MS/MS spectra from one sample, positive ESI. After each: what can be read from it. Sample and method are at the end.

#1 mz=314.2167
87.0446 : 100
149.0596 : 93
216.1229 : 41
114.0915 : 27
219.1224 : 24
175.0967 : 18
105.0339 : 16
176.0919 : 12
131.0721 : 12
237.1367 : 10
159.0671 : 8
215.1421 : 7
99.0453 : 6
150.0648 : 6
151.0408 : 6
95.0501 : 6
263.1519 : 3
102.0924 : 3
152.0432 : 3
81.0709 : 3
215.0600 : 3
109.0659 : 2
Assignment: Tentative composition C13H32NO7+. This ion alone may not settle the call. Confidence 0.71. RT = 1.2 min.
Peak formulas, by exact mass: 219.1224: C10H19O5+ (C3H13NO2 lost) | 216.1229: C10H18NO4+ (C3H14O3 lost) | 149.0596: C9H9O2+ | 131.0721: C9H9N+• | 114.0915: C6H12NO+ | 105.0339: C7H5O+ | 87.0446: C4H7O2+

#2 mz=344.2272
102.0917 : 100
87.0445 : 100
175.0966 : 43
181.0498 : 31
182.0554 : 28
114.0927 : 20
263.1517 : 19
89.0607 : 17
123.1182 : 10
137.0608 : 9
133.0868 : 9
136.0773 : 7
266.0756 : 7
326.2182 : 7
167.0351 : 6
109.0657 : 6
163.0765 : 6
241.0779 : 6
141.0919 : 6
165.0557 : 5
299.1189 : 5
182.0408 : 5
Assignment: The ion is C14H34NO8+. A better scan would help confirm this. Confidence 0.91. RT = 1.2 min.
Peak formulas, by exact mass: 326.2182: C14H32NO7+ (H2O lost) | 175.0966: C8H15O4+ | 141.0919: C8H13O2+ | 133.0868: C6H13O3+ | 109.0657: C7H9O+ | 89.0607: C4H9O2+ | 87.0445: C4H7O2+

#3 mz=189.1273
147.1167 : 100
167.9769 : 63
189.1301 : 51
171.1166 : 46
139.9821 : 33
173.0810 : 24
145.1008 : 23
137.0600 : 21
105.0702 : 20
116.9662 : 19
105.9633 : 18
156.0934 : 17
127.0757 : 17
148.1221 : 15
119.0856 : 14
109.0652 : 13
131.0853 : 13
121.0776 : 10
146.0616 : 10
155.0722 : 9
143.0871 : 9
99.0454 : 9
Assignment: Losses from the precursor: H2O to 171.1166, C2H2O to 147.1167. Low-mass fragments fit 171.1166 C13H15+, 147.1167 C11H15+, 145.1008 C11H13+, 131.0853 C10H11+, 119.0856 C9H11+, 109.0652 C7H9O+, 105.0702 C8H9+. RT = 1.2 min

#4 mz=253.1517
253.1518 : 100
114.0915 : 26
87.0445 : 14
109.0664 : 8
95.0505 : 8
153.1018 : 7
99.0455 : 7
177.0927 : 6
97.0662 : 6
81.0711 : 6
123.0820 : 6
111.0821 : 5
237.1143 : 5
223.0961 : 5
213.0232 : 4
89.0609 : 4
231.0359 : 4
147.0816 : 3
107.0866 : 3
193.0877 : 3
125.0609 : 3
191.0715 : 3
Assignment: Tentative composition C11H22N2NaO3+. This ion alone may not settle the call. RT = 1.2 min

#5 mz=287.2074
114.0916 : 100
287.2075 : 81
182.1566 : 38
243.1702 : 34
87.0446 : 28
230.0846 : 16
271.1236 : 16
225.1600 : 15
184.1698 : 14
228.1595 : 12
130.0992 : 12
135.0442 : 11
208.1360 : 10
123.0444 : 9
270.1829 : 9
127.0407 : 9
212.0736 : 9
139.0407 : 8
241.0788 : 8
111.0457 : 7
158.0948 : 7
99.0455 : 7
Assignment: Low-mass fragments fit 114.0916 C6H12NO+, 87.0446 C4H7O2+. RT = 1.2 min

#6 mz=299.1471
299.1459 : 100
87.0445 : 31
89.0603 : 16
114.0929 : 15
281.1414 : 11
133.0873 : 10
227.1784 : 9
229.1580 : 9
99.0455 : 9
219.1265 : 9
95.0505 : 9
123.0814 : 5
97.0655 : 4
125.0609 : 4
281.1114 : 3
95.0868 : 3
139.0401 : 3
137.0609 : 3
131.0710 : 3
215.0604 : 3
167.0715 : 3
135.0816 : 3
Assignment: Tentative composition C13H24NaO6+. A better scan would help confirm this. RT = 1.2 min

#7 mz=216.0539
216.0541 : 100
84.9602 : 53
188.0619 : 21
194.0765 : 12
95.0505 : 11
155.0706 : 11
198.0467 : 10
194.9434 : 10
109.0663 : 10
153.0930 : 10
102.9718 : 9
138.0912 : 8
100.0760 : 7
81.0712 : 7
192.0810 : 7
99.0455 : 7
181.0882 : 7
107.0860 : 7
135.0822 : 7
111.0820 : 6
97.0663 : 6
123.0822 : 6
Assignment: Low-mass fragments fit 155.0706 C8H11O3+, 100.0760 C5H10NO+. RT = 1.1 min

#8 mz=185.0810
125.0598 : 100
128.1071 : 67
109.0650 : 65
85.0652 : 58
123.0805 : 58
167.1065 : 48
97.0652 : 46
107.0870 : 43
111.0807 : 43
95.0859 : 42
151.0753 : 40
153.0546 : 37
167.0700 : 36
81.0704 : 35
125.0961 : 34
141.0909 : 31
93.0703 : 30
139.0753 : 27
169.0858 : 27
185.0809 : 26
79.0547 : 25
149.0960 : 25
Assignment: Likely formula C9H12O4 ([M+H]+, ion C9H13O4+). Confidence 0.74. RT = 1.2 min.
Peak formulas, by exact mass: 185.0809: precursor | 167.0700: C9H11O3+ (H2O lost) | 153.0546: C8H9O3+ (CH4O lost) | 141.0909: C8H13O2+ (CO2 lost) | 139.0753: C8H11O2+ (CH2O2 lost) | 125.0598: C7H9O2+ (C2H4O2 lost) | 111.0807: C7H11O+ (C2H2O3 lost) | 109.0650: C7H9O+ (C2H4O3 lost) | 97.0652: C6H9O+ (C3H4O3 lost) | 95.0859: C7H11+ (C2H2O4 lost) | 93.0703: C7H9+ (C2H4O4 lost) | 85.0652: C5H9O+ | 81.0704: C6H9+ | 79.0547: C6H7+

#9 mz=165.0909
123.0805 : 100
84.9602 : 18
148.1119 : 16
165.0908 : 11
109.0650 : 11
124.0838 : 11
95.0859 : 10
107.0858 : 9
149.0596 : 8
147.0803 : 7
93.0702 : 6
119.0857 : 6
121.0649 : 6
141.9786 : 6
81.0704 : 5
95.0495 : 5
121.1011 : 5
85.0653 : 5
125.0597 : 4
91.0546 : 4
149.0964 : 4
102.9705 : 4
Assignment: Likely formula C10H12O2 ([M+H]+, ion C10H13O2+). Confidence 0.83. RT = 1.2 min.
Peak formulas, by exact mass: 165.0908: precursor | 149.0596: C9H9O2+ (CH4 lost) | 147.0803: C10H11O+ (H2O lost) | 125.0597: C7H9O2+ (C3H4 lost) | 121.0649: C8H9O+ (C2H4O lost) | 119.0857: C9H11+ (CH2O2 lost) | 109.0650: C7H9O+ (C3H4O lost) | 107.0858: C8H11+ (C2H2O2 lost) | 95.0859: C7H11+ (C3H2O2 lost) | 95.0495: C6H7O+ (C4H6O lost) | 93.0702: C7H9+ (C3H4O2 lost) | 91.0546: C7H7+ (C3H6O2 lost) | 85.0653: C5H9O+ (C5H4O lost) | 81.0704: C6H9+ (C4H4O2 lost)

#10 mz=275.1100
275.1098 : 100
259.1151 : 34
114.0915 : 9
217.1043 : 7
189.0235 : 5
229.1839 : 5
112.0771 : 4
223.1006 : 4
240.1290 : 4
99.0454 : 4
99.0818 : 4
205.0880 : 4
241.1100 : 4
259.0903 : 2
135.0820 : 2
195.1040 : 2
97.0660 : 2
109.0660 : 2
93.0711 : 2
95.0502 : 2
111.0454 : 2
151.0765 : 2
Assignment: Tentative composition C10H20NaO7+. A better scan would help confirm this. RT = 1.1 min

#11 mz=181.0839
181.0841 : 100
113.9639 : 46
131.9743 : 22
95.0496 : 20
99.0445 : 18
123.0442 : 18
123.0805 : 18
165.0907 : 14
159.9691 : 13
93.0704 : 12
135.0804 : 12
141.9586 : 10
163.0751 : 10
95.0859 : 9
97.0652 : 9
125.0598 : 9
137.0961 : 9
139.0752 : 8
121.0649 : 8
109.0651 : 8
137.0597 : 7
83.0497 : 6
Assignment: Tentative composition C8H14NaO3+. This spectrum alone may not be enough to confirm it. RT = 1.2 min

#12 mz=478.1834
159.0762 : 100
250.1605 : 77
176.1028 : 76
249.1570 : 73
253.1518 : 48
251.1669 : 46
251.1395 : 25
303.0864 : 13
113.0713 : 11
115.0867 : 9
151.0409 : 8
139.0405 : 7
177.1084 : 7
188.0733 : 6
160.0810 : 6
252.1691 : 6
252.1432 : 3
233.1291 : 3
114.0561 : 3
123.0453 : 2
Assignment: Low-mass fragments fit 159.0762 C6H11N2O3+, 115.0867 C5H11N2O+, 113.0713 C5H9N2O+. RT = 1.1 min

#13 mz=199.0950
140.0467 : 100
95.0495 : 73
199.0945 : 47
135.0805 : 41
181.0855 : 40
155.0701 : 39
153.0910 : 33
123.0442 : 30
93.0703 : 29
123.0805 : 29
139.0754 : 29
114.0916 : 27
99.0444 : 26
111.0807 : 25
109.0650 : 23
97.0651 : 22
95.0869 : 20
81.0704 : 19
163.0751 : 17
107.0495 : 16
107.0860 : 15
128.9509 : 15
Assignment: Likely formula C10H14O4 ([M+H]+, ion C10H15O4+). A better scan would help confirm this. Confidence 0.81. RT = 1.1 min.
Peak formulas, by exact mass: 199.0945: precursor | 181.0855: C10H13O3+ (H2O lost) | 163.0751: C10H11O2+ (2 H2O lost) | 155.0701: C8H11O3+ (C2H4O lost) | 153.0910: C9H13O2+ (CH2O2 lost) | 140.0467: C7H8O3+• | 139.0754: C8H11O2+ (C2H4O2 lost) | 123.0442: C7H7O2+ (C3H8O2 lost) | 111.0807: C7H11O+ (C3H4O3 lost) | 109.0650: C7H9O+ (C3H6O3 lost) | 107.0860: C8H11+ (C2H4O4 lost) | 107.0495: C7H7O+ (C3H8O3 lost) | 99.0444: C5H7O2+ | 97.0651: C6H9O+ | 95.0495: C6H7O+ | 93.0703: C7H9+ | 81.0704: C6H9+

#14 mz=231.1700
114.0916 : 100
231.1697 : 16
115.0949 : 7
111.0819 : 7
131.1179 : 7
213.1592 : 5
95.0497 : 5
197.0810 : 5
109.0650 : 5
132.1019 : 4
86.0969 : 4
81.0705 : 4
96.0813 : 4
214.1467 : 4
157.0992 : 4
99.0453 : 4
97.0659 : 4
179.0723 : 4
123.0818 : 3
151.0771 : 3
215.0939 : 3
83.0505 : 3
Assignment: Tentative composition C11H23N2O3+. Confidence 0.81. RT = 1.2 min.
Peak formulas, by exact mass: 231.1697: precursor | 213.1592: C11H21N2O2+ (H2O lost) | 132.1019: C6H14NO2+ (C5H9NO lost) | 131.1179: C6H15N2O+ | 114.0916: C6H12NO+ | 109.0650: C7H9O+ | 96.0813: C6H10N+ | 95.0497: C6H7O+ | 86.0969: C5H12N+ | 81.0705: C6H9+

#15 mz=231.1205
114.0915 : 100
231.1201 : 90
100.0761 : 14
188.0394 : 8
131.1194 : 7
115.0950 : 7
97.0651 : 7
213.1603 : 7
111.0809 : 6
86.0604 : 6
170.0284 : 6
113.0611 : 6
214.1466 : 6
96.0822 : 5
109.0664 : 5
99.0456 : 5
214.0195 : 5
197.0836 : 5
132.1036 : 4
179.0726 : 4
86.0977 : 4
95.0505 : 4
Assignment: The ion is C9H20NaO5+. This ion alone may not settle the call. Much of the strong signal is not assigned to this ion. RT = 1.1 min

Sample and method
Listed for the study as a whole: Homo sapiens, environmental samples
MS platform: Orbitrap (Q-Exactive)
Study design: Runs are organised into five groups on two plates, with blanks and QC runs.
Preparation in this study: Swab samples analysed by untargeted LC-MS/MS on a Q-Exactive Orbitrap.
Material: swab
